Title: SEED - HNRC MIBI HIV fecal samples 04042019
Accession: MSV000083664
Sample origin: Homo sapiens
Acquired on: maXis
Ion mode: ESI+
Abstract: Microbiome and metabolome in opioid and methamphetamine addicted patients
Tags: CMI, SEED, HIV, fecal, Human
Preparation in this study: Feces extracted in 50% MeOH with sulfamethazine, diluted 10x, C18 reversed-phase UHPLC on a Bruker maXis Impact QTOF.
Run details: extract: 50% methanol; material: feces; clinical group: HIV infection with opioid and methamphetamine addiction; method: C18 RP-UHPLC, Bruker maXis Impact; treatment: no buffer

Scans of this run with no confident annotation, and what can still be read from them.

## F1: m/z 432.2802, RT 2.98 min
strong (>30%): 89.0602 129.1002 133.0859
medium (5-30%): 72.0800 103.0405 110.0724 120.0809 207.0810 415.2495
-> Ion formula probably C18H42NO10+. This scan alone may not settle the call.

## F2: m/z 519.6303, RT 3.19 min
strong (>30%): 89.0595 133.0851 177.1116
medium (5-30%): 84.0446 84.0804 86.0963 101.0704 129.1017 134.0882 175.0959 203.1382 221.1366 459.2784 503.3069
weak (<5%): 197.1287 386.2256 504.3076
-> By mass alone: 129.1017 C6H13N2O+, 101.0704 C4H9N2O+, 89.0595 C4H9O2+, 86.0963 C5H12N+, 84.0804 C5H10N+, 84.0446 C4H6NO+. Often a marker: 89.0595 (polyethylene glycol unit); isomers are possible.

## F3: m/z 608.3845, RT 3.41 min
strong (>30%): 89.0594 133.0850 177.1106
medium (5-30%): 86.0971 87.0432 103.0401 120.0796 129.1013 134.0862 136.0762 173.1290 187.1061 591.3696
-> Composition C26H58NO14+; not identified further. Class: Organooxygen compounds. This scan alone may not settle the call.

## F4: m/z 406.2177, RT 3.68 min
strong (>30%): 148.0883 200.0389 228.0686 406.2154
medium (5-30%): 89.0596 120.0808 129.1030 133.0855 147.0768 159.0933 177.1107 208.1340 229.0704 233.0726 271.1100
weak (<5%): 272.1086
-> By mass alone: 133.0855 C6H13O3+, 120.0808 C8H10N+, 89.0596 C4H9O2+. Often a marker: 133.0855 (polyethylene glycol unit); isomers are possible. Ranked ion formulas (unconfirmed): C19H37NO4PS+ (score 0.08, explains 67%).

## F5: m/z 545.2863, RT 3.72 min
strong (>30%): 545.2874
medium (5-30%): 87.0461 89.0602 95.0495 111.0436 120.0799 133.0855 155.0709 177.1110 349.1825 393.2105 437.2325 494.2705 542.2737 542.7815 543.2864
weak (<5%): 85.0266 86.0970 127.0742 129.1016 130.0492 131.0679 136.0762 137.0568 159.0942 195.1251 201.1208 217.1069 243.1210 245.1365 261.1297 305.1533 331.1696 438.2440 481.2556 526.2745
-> By mass alone: 133.0855 C6H13O3+, 130.0492 C5H8NO3+, 120.0799 C8H10N+, 111.0436 C6H7O2+, 95.0495 C6H7O+, 89.0602 C4H9O2+. Often a marker: 133.0855 (polyethylene glycol unit), 120.0799 (phenylalanine immonium), 89.0602 (polyethylene glycol unit); isomers are possible.

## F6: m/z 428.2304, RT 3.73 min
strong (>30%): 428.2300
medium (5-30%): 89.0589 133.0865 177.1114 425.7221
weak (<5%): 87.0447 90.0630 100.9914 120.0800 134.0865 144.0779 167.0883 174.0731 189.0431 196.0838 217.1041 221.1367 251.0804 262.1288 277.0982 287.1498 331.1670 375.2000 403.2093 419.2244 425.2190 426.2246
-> By mass alone: 120.0800 C8H10N+, 89.0589 C4H9O2+. Often a marker: 120.0800 (phenylalanine immonium), 89.0589 (polyethylene glycol unit); isomers are possible.

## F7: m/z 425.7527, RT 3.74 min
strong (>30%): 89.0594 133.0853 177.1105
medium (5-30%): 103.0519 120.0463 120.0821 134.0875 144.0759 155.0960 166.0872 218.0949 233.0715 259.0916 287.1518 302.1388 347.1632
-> By mass alone: 144.0759 C5H10N3O2+, 89.0594 C4H9O2+. Often a marker: 89.0594 (polyethylene glycol unit); isomers are possible.

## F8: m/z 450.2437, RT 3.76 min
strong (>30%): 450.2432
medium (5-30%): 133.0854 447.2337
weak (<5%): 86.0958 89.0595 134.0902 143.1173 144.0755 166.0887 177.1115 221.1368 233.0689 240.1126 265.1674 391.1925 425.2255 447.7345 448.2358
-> By mass alone: 143.1173 C7H15N2O+, 133.0854 C6H13O3+, 89.0595 C4H9O2+, 86.0958 C5H12N+. Often a marker: 133.0854 (polyethylene glycol unit), 89.0595 (polyethylene glycol unit); isomers are possible.
